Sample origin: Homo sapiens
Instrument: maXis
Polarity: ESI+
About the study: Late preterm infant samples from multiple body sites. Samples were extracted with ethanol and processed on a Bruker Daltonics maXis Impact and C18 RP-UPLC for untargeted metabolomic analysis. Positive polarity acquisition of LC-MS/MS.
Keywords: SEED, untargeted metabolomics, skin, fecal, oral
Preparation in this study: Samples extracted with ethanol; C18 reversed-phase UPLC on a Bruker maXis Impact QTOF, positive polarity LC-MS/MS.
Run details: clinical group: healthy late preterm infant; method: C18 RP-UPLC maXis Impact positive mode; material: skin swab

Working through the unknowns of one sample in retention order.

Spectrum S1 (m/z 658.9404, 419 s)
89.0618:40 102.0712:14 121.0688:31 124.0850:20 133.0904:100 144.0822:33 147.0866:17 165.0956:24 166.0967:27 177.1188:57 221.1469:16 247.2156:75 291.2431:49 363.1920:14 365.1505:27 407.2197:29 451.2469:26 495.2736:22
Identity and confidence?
Fragments with one fitting formula: 89.0618 C4H9O2+.

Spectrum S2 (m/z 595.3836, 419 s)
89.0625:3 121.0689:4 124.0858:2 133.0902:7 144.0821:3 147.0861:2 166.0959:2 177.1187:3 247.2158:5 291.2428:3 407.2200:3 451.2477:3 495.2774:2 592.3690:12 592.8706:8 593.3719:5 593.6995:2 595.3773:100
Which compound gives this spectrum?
Ion formula probably C31H56NaO9+. A better scan would help confirm this.

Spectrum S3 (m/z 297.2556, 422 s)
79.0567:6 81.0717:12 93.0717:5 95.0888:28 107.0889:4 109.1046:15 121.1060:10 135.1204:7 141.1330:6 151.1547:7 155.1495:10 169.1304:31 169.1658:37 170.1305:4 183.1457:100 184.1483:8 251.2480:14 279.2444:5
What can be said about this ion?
Precursor loses CH2O2 to 251.2480. Fragments with one fitting formula: 93.0717 C7H9+, 81.0717 C6H9+.

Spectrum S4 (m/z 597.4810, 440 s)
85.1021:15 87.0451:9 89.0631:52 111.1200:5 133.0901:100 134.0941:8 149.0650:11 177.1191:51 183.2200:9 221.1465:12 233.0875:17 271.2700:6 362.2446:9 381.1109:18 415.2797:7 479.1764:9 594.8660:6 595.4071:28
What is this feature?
Fragments with one fitting formula: 87.0451 C4H7O2+, 85.1021 C6H13+.

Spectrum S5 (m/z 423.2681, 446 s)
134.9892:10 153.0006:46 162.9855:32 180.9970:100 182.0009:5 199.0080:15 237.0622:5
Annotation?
Formula candidates: C23H39N2O3S+ (85% of fragment height).

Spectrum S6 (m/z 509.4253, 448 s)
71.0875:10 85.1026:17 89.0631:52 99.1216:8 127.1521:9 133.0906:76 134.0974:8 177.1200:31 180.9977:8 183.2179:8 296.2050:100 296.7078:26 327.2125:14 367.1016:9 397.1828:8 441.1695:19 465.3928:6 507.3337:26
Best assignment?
Fragments with one fitting formula: 85.1026 C6H13+, 71.0875 C5H11+.

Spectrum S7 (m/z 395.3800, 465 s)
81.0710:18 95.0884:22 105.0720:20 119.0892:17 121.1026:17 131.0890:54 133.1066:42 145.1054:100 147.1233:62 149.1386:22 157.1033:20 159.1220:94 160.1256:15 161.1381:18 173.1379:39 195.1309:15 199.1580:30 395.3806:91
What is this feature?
Fragments with one fitting formula: 149.1386 C5H17N4O+, 121.1026 C9H13+, 81.0710 C6H9+.

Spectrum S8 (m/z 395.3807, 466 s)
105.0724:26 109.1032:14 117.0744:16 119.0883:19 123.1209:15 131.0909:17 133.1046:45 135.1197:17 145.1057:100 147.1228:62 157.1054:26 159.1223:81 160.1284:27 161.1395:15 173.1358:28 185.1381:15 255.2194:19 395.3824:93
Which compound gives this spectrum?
Fragments with one fitting formula: 161.1395 C6H17N4O+, 109.1032 C8H13+.

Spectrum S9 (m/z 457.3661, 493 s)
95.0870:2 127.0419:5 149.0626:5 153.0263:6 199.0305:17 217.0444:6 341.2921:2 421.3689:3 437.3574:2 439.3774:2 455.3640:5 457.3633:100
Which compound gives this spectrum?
Precursor loses HF to 437.3574. Fragments with one fitting formula: 95.0870 C7H11+.

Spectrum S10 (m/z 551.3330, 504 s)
421.1912:1[C25H26FN2O3+ (C8H18O lost)] 449.2625:8 450.2645:2 451.2799:4 452.2801:3 477.2575:11[C29H34FN2O3+ (C4H10O lost)] 493.2456:1[C29H34FN2O4+ (C4H10 lost)] 495.2697:4[C29H36FN2O4+ (C4H8 lost)] 496.2707:1 548.3713:1 549.3174:8 549.3936:2 551.3322:100[C33H44FN2O4+ precursor]
What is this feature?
Ion formula probably C33H44FN2O4+. A better scan would help confirm this. (p = 0.67).
Structure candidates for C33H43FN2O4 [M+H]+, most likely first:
Cc1nc2c(cc(C3CCC(C)(C)CC3)n2C)c(-c2cc(F)c3c(c2C)CCCO3)c1C(OC(C)(C)C)C(=O)O 0.27
something else 0.73

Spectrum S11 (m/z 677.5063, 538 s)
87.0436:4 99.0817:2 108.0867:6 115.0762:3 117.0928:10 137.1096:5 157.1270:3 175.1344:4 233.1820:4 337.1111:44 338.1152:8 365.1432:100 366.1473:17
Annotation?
Ion formula probably C37H70N2NaO7+. A better scan would help confirm this.

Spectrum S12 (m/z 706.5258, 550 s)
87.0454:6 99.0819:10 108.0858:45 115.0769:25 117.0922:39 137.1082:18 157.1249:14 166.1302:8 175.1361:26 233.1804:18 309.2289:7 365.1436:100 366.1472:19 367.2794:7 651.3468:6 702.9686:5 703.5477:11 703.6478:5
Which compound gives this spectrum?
Ion formula probably C41H73NO6P+. This ion alone may not settle the call.

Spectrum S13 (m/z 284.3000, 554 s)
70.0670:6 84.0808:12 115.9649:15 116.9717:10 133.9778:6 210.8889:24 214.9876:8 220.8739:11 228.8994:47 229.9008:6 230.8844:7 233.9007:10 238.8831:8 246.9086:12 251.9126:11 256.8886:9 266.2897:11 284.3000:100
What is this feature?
Likely inorganic or metal-containing ion. A better scan would help confirm this. (p = 0.78)

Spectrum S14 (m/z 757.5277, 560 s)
117.0935:2 175.1344:2 186.1288:2[C13H16N+] 233.1815:1 337.1141:1 389.2665:2 447.3021:2 505.3434:2 679.4805:2[C36H69N2NaO6P+ (C6H6 lost)] 755.4653:3 757.5289:100[C42H75N2NaO6P+ precursor]
Best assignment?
Ion formula probably C42H75N2NaO6P+. This ion alone may not settle the call. (p = 0.85)

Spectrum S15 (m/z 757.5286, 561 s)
117.0923:2[C6H13O2+] 157.1068:1 175.1350:2 186.1262:2 215.1538:1 313.2056:1 337.1126:1 389.2551:1 447.3021:2 505.3407:2 563.3856:1 621.4263:2 622.4273:1 670.4434:1 679.4694:1 738.5217:1 755.4684:3 757.5286:100[C42H75N2NaO6P+ precursor]
Which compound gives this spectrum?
Ion formula probably C42H75N2NaO6P+. This ion alone may not settle the call. (p = 0.86)

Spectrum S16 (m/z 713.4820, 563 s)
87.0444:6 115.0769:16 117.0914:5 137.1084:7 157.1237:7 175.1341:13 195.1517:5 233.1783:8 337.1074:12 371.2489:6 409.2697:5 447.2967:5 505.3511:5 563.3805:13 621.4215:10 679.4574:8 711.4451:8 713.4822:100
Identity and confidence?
Fragments with one fitting formula: 137.1084 C8H13N2+, 87.0444 C4H7O2+.

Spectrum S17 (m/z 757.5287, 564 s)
115.0769:1[C6H11O2+] 117.0921:1[C6H13O2+] 157.1074:1 175.1366:1 331.2104:1 389.2545:2 447.2979:2 505.3441:1 563.3829:2 564.3944:1 621.4205:1 679.4634:1 737.5073:1 757.5284:100[C42H75N2NaO6P+ precursor]
Annotation?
Ion formula probably C42H75N2NaO6P+. This ion alone may not settle the call. (p = 0.87)

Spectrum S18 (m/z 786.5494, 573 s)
117.0915:2[C6H13O2+] 175.1356:2 186.1298:1[C13H16N+] 337.1099:3 389.2563:2 447.2952:2 505.3456:2 563.3804:1 621.4256:2 737.5186:1 786.5480:100[C44H78NNaO7P+ precursor]
What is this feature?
Ion formula probably C44H78NNaO7P+. This ion alone may not settle the call. (p = 0.65)

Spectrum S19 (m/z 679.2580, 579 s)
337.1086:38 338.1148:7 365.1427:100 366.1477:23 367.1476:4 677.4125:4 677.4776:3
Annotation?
Formula candidates: C33H43O15+ (87% of fragment height).

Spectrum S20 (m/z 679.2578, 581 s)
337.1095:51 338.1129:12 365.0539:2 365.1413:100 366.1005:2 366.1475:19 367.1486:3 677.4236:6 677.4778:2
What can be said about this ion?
Formula candidates: C33H43O15+ (88% of fragment height).

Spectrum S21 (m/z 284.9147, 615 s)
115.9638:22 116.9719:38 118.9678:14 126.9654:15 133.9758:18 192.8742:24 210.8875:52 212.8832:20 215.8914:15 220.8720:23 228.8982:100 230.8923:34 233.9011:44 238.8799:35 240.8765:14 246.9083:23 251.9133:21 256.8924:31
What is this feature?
Likely inorganic or metal-containing ion. (p = 0.80)

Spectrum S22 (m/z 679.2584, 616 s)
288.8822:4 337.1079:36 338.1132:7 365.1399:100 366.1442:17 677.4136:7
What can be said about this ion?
Formula candidates: C33H43O15+ (83% of fragment height); C40H39O10+ (83% of fragment height).

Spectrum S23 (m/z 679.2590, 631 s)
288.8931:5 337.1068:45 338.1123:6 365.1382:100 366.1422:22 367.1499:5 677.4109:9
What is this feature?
Formula candidates: C33H43O15+ (83% of fragment height).

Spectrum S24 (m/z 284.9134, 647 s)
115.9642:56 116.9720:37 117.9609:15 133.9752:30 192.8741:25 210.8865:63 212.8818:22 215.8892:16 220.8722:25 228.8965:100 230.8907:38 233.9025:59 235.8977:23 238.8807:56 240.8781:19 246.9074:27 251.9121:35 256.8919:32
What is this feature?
Likely inorganic or metal-containing ion. (p = 0.80)

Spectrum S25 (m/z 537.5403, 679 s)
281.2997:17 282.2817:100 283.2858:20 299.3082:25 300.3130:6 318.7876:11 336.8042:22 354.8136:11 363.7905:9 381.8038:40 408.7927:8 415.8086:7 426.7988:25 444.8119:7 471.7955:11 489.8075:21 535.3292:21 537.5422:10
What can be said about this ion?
Tentatively N-[2-(hexadecanoylamino)ethyl]hexadecanamide, CCCCCCCCCCCCCCCC(=O)NCCNC(=O)CCCCCCCCCCCCCCC or a related isomer (C34H68N2O2, [M+H]+). Much of the strong signal is not assigned to this ion.
